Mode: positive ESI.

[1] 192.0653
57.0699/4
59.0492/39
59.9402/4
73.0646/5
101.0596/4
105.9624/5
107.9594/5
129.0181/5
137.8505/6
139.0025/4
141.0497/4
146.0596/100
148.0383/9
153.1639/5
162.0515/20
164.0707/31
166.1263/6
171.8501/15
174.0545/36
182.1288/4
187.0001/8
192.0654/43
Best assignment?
Ion C10H10NO3+, likely [M+H]+ of C10H9NO3; structure open. Eluted at 2.7 min.
Peak assignments: 146.0596 C9H8NO+ (CH2O2 lost); 148.0383 C8H6NO2+ (C2H4O lost); 164.0707 C9H10NO2+ (CO lost); 174.0545 C10H8NO2+ (H2O lost); 192.0654 C10H10NO3+ (precursor)
Ranked candidates for C10H9NO3 [M+H]+: 24% (2-oxo-2,3-dihydro-1H-indol-3-yl)acetic acid, O=C(O)CC1C(O)=Nc2ccccc21; 8% 7-hydroxy-2,6-dimethylisoindole-4,5-dione, CC1=C(O)c2cn(C)cc2C(=O)C1=O; 3% 5,6-dihydroxy-3-methyl-1H-quinolin-4-one, Cc1c[nH]c2ccc(O)c(O)c2c1=O; 65% none of these

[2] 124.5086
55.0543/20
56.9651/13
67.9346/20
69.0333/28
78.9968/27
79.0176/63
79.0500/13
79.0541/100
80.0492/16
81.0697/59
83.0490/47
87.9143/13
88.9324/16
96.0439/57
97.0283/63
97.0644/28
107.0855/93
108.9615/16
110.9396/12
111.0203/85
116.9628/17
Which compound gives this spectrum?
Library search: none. No formula scored well. Eluted at 2.6 min.

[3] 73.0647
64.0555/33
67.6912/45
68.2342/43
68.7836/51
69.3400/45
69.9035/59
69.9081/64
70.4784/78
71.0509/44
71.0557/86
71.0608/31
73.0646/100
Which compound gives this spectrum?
Best ion formula, uncertain: C4H9O+. Possibly formed in the source. Eluted at 2.7 min.

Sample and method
Organisms in the study include: Aspergillaceae sp., Meruliaceae sp.
Mass spectrometer: Q Exactive Plus
Material: unwetted wood shavings
Extract: 50/50 methanol/water
Project: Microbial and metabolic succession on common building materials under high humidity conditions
Tags: metabolomics, built environment, wood
Accession: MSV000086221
